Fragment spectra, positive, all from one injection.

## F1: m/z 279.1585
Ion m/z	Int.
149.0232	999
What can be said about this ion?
[M+H]+ of C16H22O4; a weak lead is Dibutyl phthalate, CCCCOC(=O)c1ccccc1C(=O)OCCCC or something close to it. Class: Benzene and substituted derivatives. tR 9.9 min.
Candidates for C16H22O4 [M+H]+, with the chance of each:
Dibutyl phthalate, CCCCOC(=O)c1ccccc1C(=O)OCCCC, p=0.52
Diisobutyl phthalate, CC(C)COC(=O)c1ccccc1C(=O)OCC(C)C, p=0.07
MEHP, CCCCC(CC)COC(=O)c1ccccc1C(=O)O, p=0.05
none of these, p=0.36

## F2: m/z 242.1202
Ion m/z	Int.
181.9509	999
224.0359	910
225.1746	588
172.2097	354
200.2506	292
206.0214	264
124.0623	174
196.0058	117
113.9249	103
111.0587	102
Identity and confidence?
Best ion formula, uncertain: C12H20NO2S+. A better scan would help confirm this. Some main peaks are unassigned, so the spectrum may be mixed. tR 10.4 min.

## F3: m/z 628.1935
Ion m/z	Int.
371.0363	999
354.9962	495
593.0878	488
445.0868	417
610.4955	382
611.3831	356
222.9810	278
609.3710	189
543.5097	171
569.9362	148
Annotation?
Reads as siloxane background ion. A better scan would help confirm this. tR 10.3 min.

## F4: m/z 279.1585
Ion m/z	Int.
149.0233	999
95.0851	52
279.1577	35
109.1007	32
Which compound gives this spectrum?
[M+H]+ of C16H22O4; a weak lead is Dibutyl phthalate, CCCCOC(=O)c1ccccc1C(=O)OCCCC or something close to it. Class: Benzene and substituted derivatives. tR 10.4 min.
Candidates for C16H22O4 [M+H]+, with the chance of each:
Dibutyl phthalate, CCCCOC(=O)c1ccccc1C(=O)OCCCC, p=0.52
Diisobutyl phthalate, CC(C)COC(=O)c1ccccc1C(=O)OCC(C)C, p=0.07
MEHP, CCCCC(CC)COC(=O)c1ccccc1C(=O)O, p=0.05
none of these, p=0.36

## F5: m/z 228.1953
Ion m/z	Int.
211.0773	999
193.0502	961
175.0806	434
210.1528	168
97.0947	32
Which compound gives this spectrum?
Best ion formula, uncertain: C13H26NO2+. Some main peaks are unassigned, so the spectrum may be mixed. tR 10.3 min.

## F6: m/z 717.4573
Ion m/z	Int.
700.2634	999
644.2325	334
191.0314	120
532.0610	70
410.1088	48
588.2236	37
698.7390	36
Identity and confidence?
Best ion formula, uncertain: C42H61N4O6+. A better scan would help confirm this. Some main peaks are unassigned, so the spectrum may be mixed. tR 10.5 min.

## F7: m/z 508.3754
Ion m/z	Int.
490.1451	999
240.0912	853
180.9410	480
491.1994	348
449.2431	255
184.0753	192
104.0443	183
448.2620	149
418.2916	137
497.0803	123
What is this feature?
Best ion formula, uncertain: C26H55NO6P+. tR 9.9 min.

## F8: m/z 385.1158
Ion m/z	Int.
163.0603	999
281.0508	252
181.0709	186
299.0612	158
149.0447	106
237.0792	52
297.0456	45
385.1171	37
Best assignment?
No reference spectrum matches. No confident formula. Low-mass fragments fit 163.0603 C6H11O5+, 149.0447 C5H9O5+. Often a marker: 163.0603 (hexose oxonium); isomers are possible. tR 10.1 min.

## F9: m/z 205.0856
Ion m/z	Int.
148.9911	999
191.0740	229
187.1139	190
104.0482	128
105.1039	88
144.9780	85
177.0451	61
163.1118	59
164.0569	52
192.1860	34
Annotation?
Best ion formula, uncertain: C12H13O3+. A better scan would help confirm this. Some main peaks are unassigned, so the spectrum may be mixed. tR 10.1 min.

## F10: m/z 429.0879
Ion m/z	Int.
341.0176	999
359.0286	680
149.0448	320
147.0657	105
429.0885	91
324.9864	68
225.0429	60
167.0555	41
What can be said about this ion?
Reads as siloxane background ion. tR 10.2 min.

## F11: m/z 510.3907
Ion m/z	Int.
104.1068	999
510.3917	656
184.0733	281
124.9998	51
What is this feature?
Probably LPC O-18:0, C26H56NO6P, as [M+H]+. tR 10.0 min.

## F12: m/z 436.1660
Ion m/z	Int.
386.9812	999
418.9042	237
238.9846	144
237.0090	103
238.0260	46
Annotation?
Best ion formula, uncertain: C24H23FN3O4+. A better scan would help confirm this. Some main peaks are unassigned, so the spectrum may be mixed. tR 10.1 min.

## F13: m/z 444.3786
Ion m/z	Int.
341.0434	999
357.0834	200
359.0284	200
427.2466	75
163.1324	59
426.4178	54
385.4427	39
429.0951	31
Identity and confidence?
Reads as siloxane background ion. A better scan would help confirm this. tR 10.3 min.

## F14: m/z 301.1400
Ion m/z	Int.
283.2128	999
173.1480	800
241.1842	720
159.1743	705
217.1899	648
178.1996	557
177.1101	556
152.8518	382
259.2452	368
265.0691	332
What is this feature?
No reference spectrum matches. No confident formula. Low-mass fragments fit 159.1743 C10H23O+. tR 10.3 min.

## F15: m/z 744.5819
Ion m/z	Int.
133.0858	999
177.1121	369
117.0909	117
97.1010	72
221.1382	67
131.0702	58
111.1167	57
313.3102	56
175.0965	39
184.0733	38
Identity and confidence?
[M+NH4]+ of C38H78O12; a weak lead is CCCCCCCCCCCCCCCCOCCOCCOCCOCCOCCOCCOCCOCCOCCOCCOCCO or something close to it. Class: Organooxygen compounds. tR 9.8 min.
Candidates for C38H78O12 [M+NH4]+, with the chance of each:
CCCCCCCCCCCCCCCCOCCOCCOCCOCCOCCOCCOCCOCCOCCOCCOCCO, p=0.62
none of these, p=0.38

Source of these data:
Organism: Homo sapiens
Instrument: LTQ Velos ETD
Study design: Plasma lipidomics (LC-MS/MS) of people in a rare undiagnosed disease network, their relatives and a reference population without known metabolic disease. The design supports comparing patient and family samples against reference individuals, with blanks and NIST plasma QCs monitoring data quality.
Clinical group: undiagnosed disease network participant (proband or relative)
Material: blood plasma
Method: LC-MS/MS lipidomics positive mode
Dataset: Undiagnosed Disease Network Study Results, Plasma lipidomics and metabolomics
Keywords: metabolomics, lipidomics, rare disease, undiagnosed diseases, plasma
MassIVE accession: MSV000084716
